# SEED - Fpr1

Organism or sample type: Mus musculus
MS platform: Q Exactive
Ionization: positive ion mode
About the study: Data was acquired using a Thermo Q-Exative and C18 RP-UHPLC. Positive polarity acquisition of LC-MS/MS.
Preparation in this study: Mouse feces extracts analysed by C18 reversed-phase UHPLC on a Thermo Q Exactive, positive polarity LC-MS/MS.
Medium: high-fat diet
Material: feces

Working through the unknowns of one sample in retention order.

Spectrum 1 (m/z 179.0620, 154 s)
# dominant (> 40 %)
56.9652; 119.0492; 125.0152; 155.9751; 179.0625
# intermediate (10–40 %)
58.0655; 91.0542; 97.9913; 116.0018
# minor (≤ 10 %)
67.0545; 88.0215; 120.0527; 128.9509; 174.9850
Ion formula C11H12Cl+; adduct and structure open. Possibly formed in the source.

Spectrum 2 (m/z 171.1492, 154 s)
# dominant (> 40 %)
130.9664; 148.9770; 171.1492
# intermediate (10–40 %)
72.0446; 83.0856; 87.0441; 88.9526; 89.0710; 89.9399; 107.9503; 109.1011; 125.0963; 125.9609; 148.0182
Ion C9H19N2O+, likely [M+H]+ of C9H18N2O; structure open. Some main peaks are unassigned, so the spectrum may be mixed.

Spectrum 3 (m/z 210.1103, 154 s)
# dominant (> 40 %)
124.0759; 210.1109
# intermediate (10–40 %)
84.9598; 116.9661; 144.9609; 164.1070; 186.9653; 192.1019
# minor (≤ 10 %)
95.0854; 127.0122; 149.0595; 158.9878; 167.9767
Fragments with one fitting formula: 95.0854 C7H11+. No confident formula. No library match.

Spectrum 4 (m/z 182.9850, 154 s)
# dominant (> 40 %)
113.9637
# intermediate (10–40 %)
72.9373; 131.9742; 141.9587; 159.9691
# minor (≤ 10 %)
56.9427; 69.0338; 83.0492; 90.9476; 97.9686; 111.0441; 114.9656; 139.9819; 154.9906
Likely inorganic or metal-containing ion. Confidence 0.80.

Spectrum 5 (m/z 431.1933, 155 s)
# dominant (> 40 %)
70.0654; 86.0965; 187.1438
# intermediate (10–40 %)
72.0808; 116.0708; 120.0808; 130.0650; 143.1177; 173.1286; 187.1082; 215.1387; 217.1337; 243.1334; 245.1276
Ion C21H27N4O6+, likely [M+H]+ of C21H26N4O6; structure open. This scan alone may not settle the call. Confidence 0.77.
Possible structures for C21H26N4O6 [M+H]+ (probability): NC(Cc1c[nH]c2ccccc12)C(=O)NC(CCC(=O)O)C(=O)N1CCCC1C(=O)O 47% | other 53%
Annotated peaks: 245.1276 C14H17N2O2+ | 243.1334 C11H19N2O4+ | 217.1337 C13H17N2O+ | 215.1387 C10H19N2O3+ | 187.1438 C9H19N2O2+ | 187.1082 C8H15N2O3+ | 173.1286 C8H17N2O2+ | 143.1177 C7H15N2O+ | 130.0650 C9H8N+ | 120.0808 C8H10N+ | 116.0708 C5H10NO2+ | 86.0965 C5H12N+ | 72.0808 C4H10N+ | 70.0654 C4H8N+

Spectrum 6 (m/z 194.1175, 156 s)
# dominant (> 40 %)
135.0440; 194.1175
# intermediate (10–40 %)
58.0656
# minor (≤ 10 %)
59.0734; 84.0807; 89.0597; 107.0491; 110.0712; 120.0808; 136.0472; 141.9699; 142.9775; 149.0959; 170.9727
Tentatively (4-carboxyphenyl)methyl-trimethylazanium, C[N+](C)(C)Cc1ccc(C(=O)O)cc1 (C11H16NO2, [M]+). Confidence 0.57.
Possible structures for C11H16NO2 [M]+ (probability): (4-carboxyphenyl)methyl-trimethylazanium, C[N+](C)(C)Cc1ccc(C(=O)O)cc1 57% | (3-carboxyphenyl)methyl-trimethylazanium, C[N+](C)(C)Cc1cccc(C(=O)O)c1 6% | other 37%
Annotated peaks: 194.1175 C11H16NO2+ (precursor) | 135.0440 C8H7O2+ loss of C3H9N | 120.0808 C8H10N+ loss of C3H6O2 | 58.0656 C3H8N+

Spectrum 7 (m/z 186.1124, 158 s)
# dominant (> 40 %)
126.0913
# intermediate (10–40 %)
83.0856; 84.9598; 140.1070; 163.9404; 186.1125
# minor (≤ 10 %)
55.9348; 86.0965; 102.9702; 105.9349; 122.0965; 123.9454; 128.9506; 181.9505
Ion C9H16NO3+, likely [M+H]+ of C9H15NO3; structure open. Confidence 0.77.
Annotated peaks: 186.1125 C9H16NO3+ (precursor) | 140.1070 C8H14NO+ loss of CH2O2 | 126.0913 C7H12NO+ loss of C2H4O2 | 122.0965 C8H12N+ loss of CH2O2 + H2O | 86.0965 C5H12N+ | 83.0856 C6H11+

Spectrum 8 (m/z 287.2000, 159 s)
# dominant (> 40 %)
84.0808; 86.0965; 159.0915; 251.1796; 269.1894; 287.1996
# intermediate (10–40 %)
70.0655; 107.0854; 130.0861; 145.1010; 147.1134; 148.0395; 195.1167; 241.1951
Neutral losses: H2O to 269.1894, 2 H2O to 251.1796, CH2O2 to 241.1951. Fragments with one fitting formula: 145.1010 C11H13+, 107.0854 C8H11+, 86.0965 C5H12N+, 84.0808 C5H10N+, 70.0655 C4H8N+. No confident formula. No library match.
